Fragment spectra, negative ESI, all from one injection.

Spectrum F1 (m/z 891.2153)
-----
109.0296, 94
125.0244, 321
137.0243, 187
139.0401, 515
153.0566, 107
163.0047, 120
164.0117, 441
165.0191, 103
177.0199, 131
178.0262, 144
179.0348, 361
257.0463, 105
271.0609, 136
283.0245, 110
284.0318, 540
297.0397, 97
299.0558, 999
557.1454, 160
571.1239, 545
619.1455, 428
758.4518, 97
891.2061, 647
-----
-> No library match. No formula scored well. By mass alone: 165.0191 C8H5O4-, 139.0401 C7H7O3-, 125.0244 C6H5O3-, 109.0296 C6H5O2-. Energy setting: 27.5.

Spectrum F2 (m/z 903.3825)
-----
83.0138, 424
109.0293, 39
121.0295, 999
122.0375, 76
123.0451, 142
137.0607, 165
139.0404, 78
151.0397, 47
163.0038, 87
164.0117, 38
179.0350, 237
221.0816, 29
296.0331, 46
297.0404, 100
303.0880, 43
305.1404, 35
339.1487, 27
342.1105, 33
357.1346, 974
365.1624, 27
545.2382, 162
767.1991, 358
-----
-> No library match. No formula scored well. By mass alone: 139.0404 C7H7O3-, 123.0451 C7H7O2-, 83.0138 C4H3O2-. Energy setting: 27.5.

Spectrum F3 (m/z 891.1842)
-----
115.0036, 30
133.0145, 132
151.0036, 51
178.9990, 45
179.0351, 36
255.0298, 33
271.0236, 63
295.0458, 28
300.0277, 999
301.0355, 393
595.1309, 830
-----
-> C39H39O24-; most likely C38H38O22 as [M+HCOO]-. No structure assigned. (p = 0.79). Energy setting: 27.5.
Fragment ions: 595.1309: C26H27O16-; 301.0355: C15H9O7-; 300.0277: C15H8O7-•; 133.0145: C4H5O5-

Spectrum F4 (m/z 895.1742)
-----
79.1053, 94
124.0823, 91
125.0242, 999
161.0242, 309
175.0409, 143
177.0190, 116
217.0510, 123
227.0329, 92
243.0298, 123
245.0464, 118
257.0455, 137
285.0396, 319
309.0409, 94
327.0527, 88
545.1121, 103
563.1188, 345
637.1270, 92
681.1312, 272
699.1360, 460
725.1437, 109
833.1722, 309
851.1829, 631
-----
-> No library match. No formula scored well. By mass alone: 125.0242 C6H5O3-. Energy setting: 27.5.

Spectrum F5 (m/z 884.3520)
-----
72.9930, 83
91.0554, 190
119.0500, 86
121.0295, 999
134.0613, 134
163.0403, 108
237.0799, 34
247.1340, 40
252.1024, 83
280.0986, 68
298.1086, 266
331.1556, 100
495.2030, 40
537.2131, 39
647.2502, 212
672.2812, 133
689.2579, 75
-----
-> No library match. No formula scored well. By mass alone: 119.0500 C8H7O-, 91.0554 C7H7-, 72.9930 C2HO3-. Energy setting: 27.5.

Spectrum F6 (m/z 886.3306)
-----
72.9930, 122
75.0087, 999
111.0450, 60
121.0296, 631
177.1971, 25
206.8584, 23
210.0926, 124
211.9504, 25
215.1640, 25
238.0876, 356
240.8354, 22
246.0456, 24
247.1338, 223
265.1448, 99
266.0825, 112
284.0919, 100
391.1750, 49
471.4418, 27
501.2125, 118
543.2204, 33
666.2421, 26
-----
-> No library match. No formula scored well. By mass alone: 111.0450 C6H7O2-, 75.0087 C2H3O3-, 72.9930 C2HO3-. Energy setting: 27.5.

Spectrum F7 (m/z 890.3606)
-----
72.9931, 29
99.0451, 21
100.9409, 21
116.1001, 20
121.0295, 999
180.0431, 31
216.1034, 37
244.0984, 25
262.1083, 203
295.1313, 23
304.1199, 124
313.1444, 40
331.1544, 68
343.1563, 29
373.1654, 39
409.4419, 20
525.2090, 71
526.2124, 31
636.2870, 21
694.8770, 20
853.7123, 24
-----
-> C47H56NO16-; most likely C47H57NO16 as [M-H]-. No structure assigned. Class: Prenol lipids. (p = 0.76). Energy setting: 27.5.
Fragment ions: 331.1544: C19H23O5-; 313.1444: C19H21O4-; 304.1199: C16H18NO5-; 262.1083: C14H16NO4-; 121.0295: C7H5O2-
Chance of each structure for C45H53NO14 [M+CH3COO]-: Cephalomannine, CC=C(C)C(=O)NC(c1ccccc1)C(O)C(=O)OC1CC2(O)C(OC(=O)c3ccccc3)C3C4(OC(C)=O)COC4CC(O)C3(C)C(=O)C(OC(C)=O)C(=C1C)C2(C)C: 18%; CC(=O)OC1C(=O)C2(C)C(O)CC3OCC3(OC(C)=O)C2C(OC(=O)c2ccccc2)C2(O)CC(OC(=O)C(O)C(NC(=O)C3CCC3)c3ccccc3)C(C)=C1C2(C)C: 6%; Larotaxel, CC(=O)OC1C(=O)C23CC2CC2OCC2(OC(C)=O)C3C(OC(=O)c2ccccc2)C2(O)CC(OC(=O)C(O)C(NC(=O)OC(C)(C)C)c3ccccc3)C(C)=C1C2(C)C: 4%; CC(=O)OC1C(=O)C2(C)C(O)CC3OCC3(OC(C)=O)C2C(OC(=O)c2ccccc2)C2(O)CC(OC(=O)C(O)C(C=C(C)C)NC(=O)c3ccccc3)C(C)=C1C2(C)C: 4%; something else: 68%

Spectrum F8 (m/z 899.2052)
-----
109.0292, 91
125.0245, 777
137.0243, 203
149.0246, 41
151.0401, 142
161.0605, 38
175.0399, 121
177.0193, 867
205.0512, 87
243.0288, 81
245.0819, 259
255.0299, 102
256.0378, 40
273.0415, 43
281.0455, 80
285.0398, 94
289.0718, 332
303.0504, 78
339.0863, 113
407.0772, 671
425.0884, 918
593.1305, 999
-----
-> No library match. No formula scored well. By mass alone: 125.0245 C6H5O3-, 109.0292 C6H5O2-. Energy setting: 27.5.

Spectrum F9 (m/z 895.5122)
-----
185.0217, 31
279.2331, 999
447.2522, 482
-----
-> Ion formula probably C44H81O14P2-. (p = 0.60). Energy setting: 27.5.
Fragment ions: 447.2522: C22H40O7P-; 279.2331: C18H31O2-

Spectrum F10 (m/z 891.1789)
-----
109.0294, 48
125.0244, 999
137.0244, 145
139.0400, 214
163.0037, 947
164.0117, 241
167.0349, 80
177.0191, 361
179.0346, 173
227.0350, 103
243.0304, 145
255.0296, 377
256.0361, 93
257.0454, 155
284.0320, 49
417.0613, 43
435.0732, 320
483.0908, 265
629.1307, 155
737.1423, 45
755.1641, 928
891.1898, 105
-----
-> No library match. No formula scored well. By mass alone: 139.0400 C7H7O3-, 125.0244 C6H5O3-. Energy setting: 27.5.

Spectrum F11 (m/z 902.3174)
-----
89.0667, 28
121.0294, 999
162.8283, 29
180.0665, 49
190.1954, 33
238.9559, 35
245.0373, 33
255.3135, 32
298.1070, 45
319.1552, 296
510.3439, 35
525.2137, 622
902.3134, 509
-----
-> [M+Cl]- of C48H53NO14; a weak lead is CC(=O)OC1C(=O)C2(C)C(O)CC3OCC3(OC(C)=O)C2C(OC(=O)c2ccccc2)C2(O)CC(OC(=O)C(O)C(NC(=O)c3ccc(C)cc3)c3ccccc3)C(C)=C1C2(C)C or something close to it. (p = 0.51). Energy setting: 27.5.
Fragment ions: 902.3134: precursor; 525.2137: C29H33O9-; 319.1552: C18H23O5-; 298.1070: C11H21ClNO6-; 180.0665: C9H10NO3-; 121.0294: C7H5O2-
Chance of each structure for C48H53NO14 [M+Cl]-: COC(C(=O)OC1CC2(O)C(OC(=O)c3ccccc3)C3C4(OC(C)=O)COC4CC(O)C3(C)C(=O)C(OC(C)=O)C(=C1C)C2(C)C)C(NC(=O)c1ccccc1)c1ccccc1: 17%; CC(=O)OC1C(=O)C2(C)C(O)CC3OCC3(OC(C)=O)C2C(OC(=O)c2ccccc2)C2(O)CC(OC(=O)C(O)C(NC(=O)c3ccc(C)cc3)c3ccccc3)C(C)=C1C2(C)C: 15%; CCC(=O)OC1C(=O)C2(C)C(O)CC3OCC3(OC(C)=O)C2C(OC(=O)c2ccccc2)C2(O)CC(OC(=O)C(O)C(NC(=O)c3ccccc3)c3ccccc3)C(C)=C1C2(C)C: 11%; CC(=O)OC1C(=O)C2(C)C(O)CC3OCC3(OC(C)=O)C2C(OC(=O)c2ccccc2)C2(O)CC(OC(=O)C(O)C(NC(=O)Cc3ccccc3)c3ccccc3)C(C)=C1C2(C)C: 11%; CC(=O)OC1C(=O)C2(C)C(O)CC3OCC3(OC(C)=O)C2C(OC(=O)c2ccccc2)C2(O)CC(OC(=O)C(O)C(NC(=O)c3ccccc3C)c3ccccc3)C(C)=C1C2(C)C: 7%; something else: 39%

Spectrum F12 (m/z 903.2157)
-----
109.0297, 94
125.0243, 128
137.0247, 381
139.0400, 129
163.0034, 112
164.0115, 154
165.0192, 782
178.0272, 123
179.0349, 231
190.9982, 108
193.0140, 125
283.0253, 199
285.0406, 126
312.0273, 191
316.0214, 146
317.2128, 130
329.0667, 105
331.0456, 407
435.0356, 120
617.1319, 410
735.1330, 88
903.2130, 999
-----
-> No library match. No formula scored well. By mass alone: 139.0400 C7H7O3-, 125.0243 C6H5O3-, 109.0297 C6H5O2-. Energy setting: 27.5.

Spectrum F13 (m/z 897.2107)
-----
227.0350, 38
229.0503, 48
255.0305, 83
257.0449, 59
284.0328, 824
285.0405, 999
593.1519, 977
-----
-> Ion formula probably C42H41O22-. (p = 0.81). Energy setting: 27.5.
Fragment ions: 593.1519: C27H29O15-; 285.0405: C15H9O6-; 284.0328: C15H8O6-•; 257.0449: C14H9O5-; 229.0503: C13H9O4-

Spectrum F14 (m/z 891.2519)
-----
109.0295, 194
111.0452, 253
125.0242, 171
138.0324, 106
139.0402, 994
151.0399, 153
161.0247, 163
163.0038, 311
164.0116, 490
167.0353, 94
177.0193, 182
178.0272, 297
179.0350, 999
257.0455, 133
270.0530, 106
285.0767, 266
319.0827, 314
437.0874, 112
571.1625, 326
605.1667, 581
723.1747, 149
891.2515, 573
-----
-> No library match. No formula scored well. By mass alone: 151.0399 C8H7O3-, 139.0402 C7H7O3-, 125.0242 C6H5O3-, 111.0452 C6H7O2-, 109.0295 C6H5O2-. Energy setting: 27.5.

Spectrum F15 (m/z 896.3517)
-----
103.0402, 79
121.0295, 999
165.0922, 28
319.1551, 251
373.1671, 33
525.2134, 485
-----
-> Ion formula probably C49H54NO15-. (p = 0.63). Energy setting: 27.5.
Fragment ions: 525.2134: C29H33O9-; 319.1551: C18H23O5-; 121.0295: C7H5O2-; 103.0402: C4H7O3-

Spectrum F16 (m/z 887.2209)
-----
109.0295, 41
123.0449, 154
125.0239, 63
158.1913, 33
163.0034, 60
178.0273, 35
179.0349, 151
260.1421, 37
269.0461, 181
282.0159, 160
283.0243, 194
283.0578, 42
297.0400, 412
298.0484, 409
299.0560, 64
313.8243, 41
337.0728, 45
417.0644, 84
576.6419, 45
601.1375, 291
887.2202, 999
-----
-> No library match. No formula scored well. By mass alone: 158.1913 C10H24N-, 123.0449 C7H7O2-, 109.0295 C6H5O2-. Energy setting: 27.5.

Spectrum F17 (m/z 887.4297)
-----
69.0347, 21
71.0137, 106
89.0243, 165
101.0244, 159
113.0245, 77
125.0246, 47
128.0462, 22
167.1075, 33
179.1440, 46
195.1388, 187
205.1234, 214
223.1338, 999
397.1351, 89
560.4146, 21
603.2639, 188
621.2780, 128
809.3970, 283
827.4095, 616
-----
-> Ion formula probably C43H67O19-. (p = 0.85). Energy setting: 27.5.
Fragment ions: 827.4095: C41H63O17- loss of C2H4O2; 809.3970: C41H61O16- loss of C2H6O3; 621.2780: C28H45O15-; 397.1351: C15H25O12-; 223.1338: C13H19O3-; 205.1234: C13H17O2-; 195.1388: C12H19O2-; 179.1440: C12H19O-; 125.0246: C6H5O3-; 113.0245: C5H5O3-; 101.0244: C4H5O3-; 89.0243: C3H5O3-; 71.0137: C3H3O2-

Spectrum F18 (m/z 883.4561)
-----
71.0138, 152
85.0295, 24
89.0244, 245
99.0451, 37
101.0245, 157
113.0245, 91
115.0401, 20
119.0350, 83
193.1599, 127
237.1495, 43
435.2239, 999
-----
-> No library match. No formula scored well. By mass alone: 119.0350 C4H7O4-, 113.0245 C5H5O3-, 101.0245 C4H5O3-, 89.0244 C3H5O3-, 71.0138 C3H3O2-. Energy setting: 27.5.

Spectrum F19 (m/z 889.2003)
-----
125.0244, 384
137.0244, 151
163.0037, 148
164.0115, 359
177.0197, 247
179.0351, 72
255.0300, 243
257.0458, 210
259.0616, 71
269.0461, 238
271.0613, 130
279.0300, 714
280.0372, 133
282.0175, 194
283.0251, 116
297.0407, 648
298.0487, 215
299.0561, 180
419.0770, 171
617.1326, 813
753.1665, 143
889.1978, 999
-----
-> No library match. No formula scored well. By mass alone: 125.0244 C6H5O3-. Energy setting: 27.5.

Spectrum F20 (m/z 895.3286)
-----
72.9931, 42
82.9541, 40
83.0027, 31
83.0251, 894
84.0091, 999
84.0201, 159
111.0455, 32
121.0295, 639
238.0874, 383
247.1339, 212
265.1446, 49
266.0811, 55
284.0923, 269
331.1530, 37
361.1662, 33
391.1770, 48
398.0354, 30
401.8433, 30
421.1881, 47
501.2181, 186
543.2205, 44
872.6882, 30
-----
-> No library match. No formula scored well. By mass alone: 84.0091 C3H2NO2-, 83.0251 C3H3N2O-. Energy setting: 27.5.

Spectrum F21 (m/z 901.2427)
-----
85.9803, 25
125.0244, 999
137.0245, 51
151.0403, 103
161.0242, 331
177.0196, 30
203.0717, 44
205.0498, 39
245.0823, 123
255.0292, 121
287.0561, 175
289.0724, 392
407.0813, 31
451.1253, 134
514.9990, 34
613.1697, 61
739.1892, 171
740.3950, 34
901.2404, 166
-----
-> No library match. No formula scored well. Mass differences fit C6H10O5 to 739.1892. By mass alone: 125.0244 C6H5O3-. Energy setting: 27.5.

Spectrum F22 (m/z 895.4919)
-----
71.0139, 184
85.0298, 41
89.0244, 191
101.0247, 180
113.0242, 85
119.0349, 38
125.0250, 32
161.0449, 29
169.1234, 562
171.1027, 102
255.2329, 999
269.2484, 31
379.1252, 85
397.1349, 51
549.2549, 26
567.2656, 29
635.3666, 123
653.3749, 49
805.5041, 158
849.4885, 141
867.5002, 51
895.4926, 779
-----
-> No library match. No formula scored well. Mass differences fit CH2O2 to 849.4885. By mass alone: 171.1027 C9H15O3-, 169.1234 C10H17O2-, 113.0242 C5H5O3-, 101.0247 C4H5O3-, 89.0244 C3H5O3-, 71.0139 C3H3O2-. Energy setting: 27.5.

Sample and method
Organism listed for the study: Taxus wallichiana var. chinensis
Acquired on: Q Exactive
Study: Reference metabolome of Taxus wallichiana var. chinensis, several tissues, redundant spectra removed
